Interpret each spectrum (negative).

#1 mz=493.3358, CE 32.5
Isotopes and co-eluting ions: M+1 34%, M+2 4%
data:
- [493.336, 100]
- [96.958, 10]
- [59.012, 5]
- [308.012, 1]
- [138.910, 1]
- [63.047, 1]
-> Ion formula probably C29H49O4S-. RT = 158 s

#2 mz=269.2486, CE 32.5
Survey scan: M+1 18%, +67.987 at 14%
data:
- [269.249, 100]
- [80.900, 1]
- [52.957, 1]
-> Ion formula C17H33O2-; adduct and structure open. A better scan would help confirm this. RT = 150 s

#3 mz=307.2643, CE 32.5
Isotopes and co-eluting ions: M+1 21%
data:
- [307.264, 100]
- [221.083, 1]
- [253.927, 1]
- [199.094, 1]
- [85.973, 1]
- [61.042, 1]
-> Ion formula probably C20H35O2-. RT = 153 s

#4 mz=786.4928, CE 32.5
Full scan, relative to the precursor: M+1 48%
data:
- [255.233, 100, "C16H31O2-"]
- [351.218, 36, "C20H31O5-"]
- [196.037, 21, "C5H11NO5P-"]
- [140.010, 21, "C6H4O4-•"]
- [270.248, 20]
- [751.149, 20]
- [78.957, 20]
- [446.920, 15]
- [146.169, 14]
-> Ion formula probably C41H73NO11P-. Confidence 0.72. RT = 155 s

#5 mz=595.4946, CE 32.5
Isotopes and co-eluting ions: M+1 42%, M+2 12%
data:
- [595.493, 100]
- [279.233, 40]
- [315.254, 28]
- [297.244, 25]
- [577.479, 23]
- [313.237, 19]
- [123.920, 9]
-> Ion formula C36H67O6-; adduct and structure open. RT = 154 s

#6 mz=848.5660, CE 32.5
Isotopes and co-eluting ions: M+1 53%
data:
- [255.233, 100, "C16H31O2-"]
- [311.223, 99, "C18H31O4-"]
- [293.212, 23, "C18H29O3-"]
- [774.527, 19, "C41H77NO10P-"]
- [59.012, 19]
- [171.101, 15, "C9H15O3-"]
- [139.111, 11]
- [168.042, 10, "C4H11NO4P-"]
- [224.069, 7, "C7H15NO5P-"]
- [211.133, 7, "C12H19O3-"]
- [193.122, 5, "C12H17O2-"]
- [78.958, 5]
- [480.310, 4]
- [302.673, 4]
- [542.847, 3]
- [180.094, 3]
- [152.995, 3]
- [103.975, 3]
- [122.949, 3]
- [255.213, 2]
-> Ion formula C44H83NO12P-; adduct and structure open. Class: Glycerophospholipids. Confidence 0.99. RT = 157 s

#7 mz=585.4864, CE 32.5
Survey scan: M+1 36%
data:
- [281.249, 100, "C18H33O2-"]
- [255.232, 36, "C16H31O2-"]
- [585.483, 8, "precursor"]
- [426.874, 5]
- [210.791, 5]
- [99.983, 5]
-> [M+Na-2H]- of C36H68O4; probably FAHFA 36:1, CCCCCCCCC=CCCCCCCCC(=O)OC(CCCCCCCCC)CCCCCCCC(=O)O or a near isomer. This ion alone may not settle the call. Confidence 0.73. RT = 150 s

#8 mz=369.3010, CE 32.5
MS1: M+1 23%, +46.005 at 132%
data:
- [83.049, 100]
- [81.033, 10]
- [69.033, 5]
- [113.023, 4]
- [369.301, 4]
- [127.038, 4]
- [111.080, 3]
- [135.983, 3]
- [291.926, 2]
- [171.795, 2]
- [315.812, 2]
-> Ion formula C22H41O4-; adduct and structure open. A better scan would help confirm this. Much of the strong signal is not assigned to this ion. RT = 154 s

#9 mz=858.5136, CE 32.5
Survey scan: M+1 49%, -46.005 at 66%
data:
- [283.264, 100, "C18H35O2-"]
- [152.995, 58, "C3H6O5P-"]
- [78.957, 43]
- [419.259, 22, "C28H35O3-"]
- [771.479, 15, "C41H72O11P-"]
- [437.267, 13, "C21H42O7P-"]
- [622.207, 5]
- [319.226, 5]
- [623.966, 4]
- [167.089, 4]
- [168.960, 4]
- [238.966, 4]
- [105.890, 4]
-> Ion formula probably C44H77NO13P-. Confidence 0.83. RT = 157 s

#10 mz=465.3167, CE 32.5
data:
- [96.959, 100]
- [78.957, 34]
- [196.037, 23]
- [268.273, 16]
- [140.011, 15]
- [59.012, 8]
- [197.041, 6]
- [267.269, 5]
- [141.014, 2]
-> Ion formula probably C23H47NO6P-. The selected precursor is its M+1 isotope peak. The spectrum may be mixed. RT = 152 s

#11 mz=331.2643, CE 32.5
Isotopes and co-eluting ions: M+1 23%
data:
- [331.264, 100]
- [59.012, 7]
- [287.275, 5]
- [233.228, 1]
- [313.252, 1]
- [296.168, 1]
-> Ion formula probably C22H35O2-. A better scan would help confirm this. RT = 150 s

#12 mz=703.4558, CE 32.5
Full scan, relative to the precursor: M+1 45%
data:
- [255.233, 100, "C16H31O2-"]
- [152.995, 52, "C3H6O5P-"]
- [78.957, 36]
- [311.224, 23]
- [391.224, 13, "C19H36O6P-"]
- [689.385, 10]
- [658.539, 8]
- [226.852, 8]
- [628.199, 8]
- [502.434, 8]
- [231.247, 8]
- [409.233, 7]
- [315.844, 7]
- [238.753, 7]
- [80.070, 7]
- [73.969, 6]
-> Tentatively the lipid PA 34:2;O2 (C37H69O10P, [M-H]-). Confidence 0.75. RT = 151 s

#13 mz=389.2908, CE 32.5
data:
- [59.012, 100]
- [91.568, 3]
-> Ion formula probably C21H41O6-. A better scan would help confirm this. Much of the strong signal is not assigned to this ion. The spectrum may be mixed. RT = 151 s

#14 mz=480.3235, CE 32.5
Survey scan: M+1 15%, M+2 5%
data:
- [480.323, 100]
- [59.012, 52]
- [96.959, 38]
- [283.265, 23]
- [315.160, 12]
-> Ion formula probably C28H47O4S-. The selected precursor is its M+1 isotope peak. RT = 155 s

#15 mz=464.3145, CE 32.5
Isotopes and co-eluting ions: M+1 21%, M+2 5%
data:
- [464.314, 100, "precursor"]
- [78.957, 83]
- [196.037, 79, "C5H11NO5P-"]
- [140.010, 58, "C2H7NO4P-"]
- [267.269, 57, "C18H35O-"]
- [403.262, 8, "C21H40O5P-"]
- [152.995, 5, "C3H6O5P-"]
- [122.000, 3]
- [265.254, 3]
- [59.012, 3]
-> Ion formula C23H47NO6P-; adduct and structure open. Class: Glycerophospholipids. Confidence 1.00. RT = 153 s

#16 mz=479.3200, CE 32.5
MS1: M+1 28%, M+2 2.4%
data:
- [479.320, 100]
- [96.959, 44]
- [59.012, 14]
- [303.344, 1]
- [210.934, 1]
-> Ion formula probably C28H47O4S-. RT = 153 s

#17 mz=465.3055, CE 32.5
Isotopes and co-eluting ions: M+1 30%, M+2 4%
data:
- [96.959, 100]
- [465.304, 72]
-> Ion formula probably C27H45O4S-. Much of the strong signal is not assigned to this ion. RT = 150 s

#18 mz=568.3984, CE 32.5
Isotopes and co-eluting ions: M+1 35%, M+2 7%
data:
- [494.362, 100, "C25H53NO6P-"]
- [78.957, 49]
- [59.012, 34]
- [168.042, 27, "C4H11NO4P-"]
- [405.278, 17]
- [494.432, 8]
- [54.930, 4]
- [452.536, 4]
- [188.985, 4]
- [222.880, 4]
- [216.873, 4]
- [304.822, 4]
- [67.014, 4]
- [252.266, 4]
- [51.001, 3]
-> Likely formula C26H56NO6P ([M+CH3COO]-, ion C28H59NO8P-). Class: Glycerophospholipids. Confidence 0.89. RT = 150 s

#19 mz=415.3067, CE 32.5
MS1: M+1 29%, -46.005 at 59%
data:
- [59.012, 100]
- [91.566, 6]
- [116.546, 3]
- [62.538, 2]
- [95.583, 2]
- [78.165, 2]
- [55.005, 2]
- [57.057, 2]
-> Ion formula probably C23H43O6-. Much of the strong signal is not assigned to this ion. RT = 153 s

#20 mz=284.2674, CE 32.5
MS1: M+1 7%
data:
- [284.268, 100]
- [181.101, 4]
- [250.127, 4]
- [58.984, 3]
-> Ion formula probably C18H35O2-. The selected precursor is its M+1 isotope peak. RT = 153 s

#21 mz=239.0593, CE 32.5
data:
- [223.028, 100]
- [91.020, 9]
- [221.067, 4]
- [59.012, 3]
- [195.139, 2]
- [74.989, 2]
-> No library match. Tentative formulas, best first: C11H12ClN2O2- (score 0.37, explains 43%); C8H15O6S- (score 0.12, explains 43%). RT = 151 s

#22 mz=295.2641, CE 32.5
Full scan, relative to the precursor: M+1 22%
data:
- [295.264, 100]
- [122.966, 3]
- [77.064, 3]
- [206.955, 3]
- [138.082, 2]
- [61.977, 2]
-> Ion formula probably C19H35O2-. Possibly formed in the source. RT = 157 s

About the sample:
Sample origin: Homo sapiens
MS platform: Thermo Q Exactive Orbitrap
Study design: Untargeted lipidomics of whole blood from patients with maple syrup urine disease (MSUD), MSUD patients after liver transplantation, and healthy controls. The study asks how blood lipid profiles differ between these groups.
Material: whole blood
Extract: methanol
Clinical group: healthy control
Method: reversed-phase C18, negative mode
Run details: disease state: Healthy control
Title: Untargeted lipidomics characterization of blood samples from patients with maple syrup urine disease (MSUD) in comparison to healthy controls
